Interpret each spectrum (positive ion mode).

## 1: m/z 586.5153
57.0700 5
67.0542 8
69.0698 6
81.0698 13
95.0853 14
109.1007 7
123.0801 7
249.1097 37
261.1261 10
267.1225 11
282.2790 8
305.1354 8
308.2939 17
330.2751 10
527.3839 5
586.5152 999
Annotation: Tentative composition C38H68NO3+. This scan alone may not settle the call. RT = 542 s.
Fragment ions: 586.5152: C38H68NO3+ (precursor); 308.2939: C20H38NO+; 282.2790: C18H36NO+; 123.0801: C8H11O+; 109.1007: C8H13+; 95.0853: C7H11+; 81.0698: C6H9+; 69.0698: C5H9+; 67.0542: C5H7+; 57.0700: C4H9+

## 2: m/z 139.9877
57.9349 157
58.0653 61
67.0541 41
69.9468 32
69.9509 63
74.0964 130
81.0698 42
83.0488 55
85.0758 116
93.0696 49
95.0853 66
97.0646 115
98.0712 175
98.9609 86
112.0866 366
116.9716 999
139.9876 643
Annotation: Likely inorganic or metal-containing ion. This scan alone may not settle the call. RT = 543 s

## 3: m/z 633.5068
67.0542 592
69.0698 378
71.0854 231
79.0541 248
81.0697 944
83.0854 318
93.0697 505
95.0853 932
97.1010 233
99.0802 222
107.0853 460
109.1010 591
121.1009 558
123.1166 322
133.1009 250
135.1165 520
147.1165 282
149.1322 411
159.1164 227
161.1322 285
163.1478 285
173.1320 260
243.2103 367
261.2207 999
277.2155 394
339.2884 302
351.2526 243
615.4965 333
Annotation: Tentative composition C39H69O6+. RT = 543 s.
Fragment ions: 615.4965: C39H67O5+ loss of H2O; 351.2526: C21H35O4+; 339.2884: C21H39O3+; 277.2155: C18H29O2+; 261.2207: C18H29O+; 243.2103: C18H27+; 173.1320: C13H17+; 163.1478: C12H19+; 161.1322: C12H17+; 159.1164: C12H15+; 149.1322: C11H17+; 147.1165: C11H15+; 135.1165: C10H15+; 133.1009: C10H13+; 123.1166: C9H15+; 109.1010: C8H13+; 107.0853: C8H11+; 99.0802: C6H11O+; 97.1010: C7H13+; 95.0853: C7H11+; 93.0697: C7H9+; 83.0854: C6H11+; 81.0697: C6H9+; 79.0541: C6H7+; 71.0854: C5H11+; 69.0698: C5H9+; 67.0542: C5H7+

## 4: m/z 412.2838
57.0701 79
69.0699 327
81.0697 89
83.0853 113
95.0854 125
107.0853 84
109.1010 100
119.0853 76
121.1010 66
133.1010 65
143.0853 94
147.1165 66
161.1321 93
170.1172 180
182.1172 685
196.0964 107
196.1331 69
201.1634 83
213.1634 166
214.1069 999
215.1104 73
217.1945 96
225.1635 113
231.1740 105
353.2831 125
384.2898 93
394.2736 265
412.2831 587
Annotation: Composition C26H38NO3+; not identified further. Class: Prenol lipids. RT = 545 s.
Fragment ions: 412.2831: C26H38NO3+ (precursor); 394.2736: C26H36NO2+ loss of H2O; 384.2898: C25H38NO2+ loss of CO; 353.2831: C25H37O+ loss of CHNO2; 231.1740: C16H23O+; 225.1635: C17H21+; 217.1945: C16H25+; 213.1634: C16H21+; 201.1634: C15H21+; 196.1331: C11H18NO2+; 196.0964: C10H14NO3+; 182.1172: C10H16NO2+; 170.1172: C9H16NO2+; 161.1321: C12H17+; 147.1165: C11H15+; 143.0853: C11H11+; 133.1010: C10H13+; 119.0853: C9H11+; 109.1010: C8H13+; 107.0853: C8H11+; 95.0854: C7H11+; 83.0853: C6H11+; 81.0697: C6H9+; 69.0699: C5H9+; 57.0701: C4H9+

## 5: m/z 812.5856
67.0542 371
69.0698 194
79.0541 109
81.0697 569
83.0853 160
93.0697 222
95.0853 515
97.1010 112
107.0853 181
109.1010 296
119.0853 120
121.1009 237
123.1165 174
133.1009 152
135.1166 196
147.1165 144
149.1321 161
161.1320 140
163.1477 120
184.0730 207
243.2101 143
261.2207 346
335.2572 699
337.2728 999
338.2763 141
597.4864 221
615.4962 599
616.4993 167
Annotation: Small ions: 163.1477 C12H19+, 161.1320 C12H17+, 149.1321 C11H17+, 147.1165 C11H15+, 135.1166 C10H15+, 133.1009 C10H13+, 123.1165 C9H15+, 119.0853 C9H11+, 109.1010 C8H13+, 107.0853 C8H11+, 97.1010 C7H13+, 95.0853 C7H11+, 93.0697 C7H9+, 83.0853 C6H11+, 81.0697 C6H9+, 79.0541 C6H7+, 69.0698 C5H9+, 67.0542 C5H7+. RT = 545 s

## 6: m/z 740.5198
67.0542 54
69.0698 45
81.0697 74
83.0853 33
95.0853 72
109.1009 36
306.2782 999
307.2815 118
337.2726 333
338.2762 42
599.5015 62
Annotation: Ion C41H75NO8P+, likely [M+H]+ of C41H74NO8P; structure open. Class: Glycerophospholipids. RT = 546 s.
Fragment ions: 599.5015: C39H67O4+; 337.2726: C21H37O3+; 306.2782: C20H36NO+; 95.0853: C7H11+; 81.0697: C6H9+; 69.0698: C5H9+; 67.0542: C5H7+
Structure candidates for C41H74NO8P [M+H]+, most likely first: LNAPE 18:2/N-18:2, CCCCCC=CCC=CCCCCCCCC(=O)NCCOP(=O)(O)OCC(O)COC(=O)CCCCCCCC=CCC=CCCCCC, p=30%; none of these, p=70%

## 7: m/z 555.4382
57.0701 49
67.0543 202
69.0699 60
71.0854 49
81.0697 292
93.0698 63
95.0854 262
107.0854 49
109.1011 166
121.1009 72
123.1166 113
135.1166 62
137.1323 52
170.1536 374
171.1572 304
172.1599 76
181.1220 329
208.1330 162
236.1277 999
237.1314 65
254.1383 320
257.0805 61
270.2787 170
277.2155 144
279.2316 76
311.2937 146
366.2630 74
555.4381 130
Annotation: Small ions: 170.1536 C10H20NO+, 137.1323 C10H17+, 135.1166 C10H15+, 123.1166 C9H15+, 109.1011 C8H13+, 95.0854 C7H11+, 93.0698 C7H9+, 81.0697 C6H9+, 69.0699 C5H9+, 67.0543 C5H7+. RT = 547 s

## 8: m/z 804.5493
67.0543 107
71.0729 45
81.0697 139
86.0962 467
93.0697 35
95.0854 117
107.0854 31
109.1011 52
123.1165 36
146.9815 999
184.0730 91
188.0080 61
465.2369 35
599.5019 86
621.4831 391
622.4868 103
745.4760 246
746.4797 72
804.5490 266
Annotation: A weak lead: PC 36:4, C44H80NO8P, [M+Na]+. RT = 548 s.
Fragment ions: 804.5490: C44H80NNaO8P+ (precursor); 745.4760: C41H71NaO8P+ loss of C3H9N; 599.5019: C39H67O4+; 188.0080: C4H8NNaO4P+; 146.9815: C2H5NaO4P+; 109.1011: C8H13+; 95.0854: C7H11+; 86.0962: C5H12N+; 81.0697: C6H9+; 67.0543: C5H7+

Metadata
Sample origin: Alternaria
Instrument: Q Exactive
Time: 3 weeks
Extract: ethyl acetate
Material: fungal culture extract
Method: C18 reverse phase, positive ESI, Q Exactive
Project: Chemical and Genetic Fungal Diversity
Keywords: LCMS, ALTERNARIA
MassIVE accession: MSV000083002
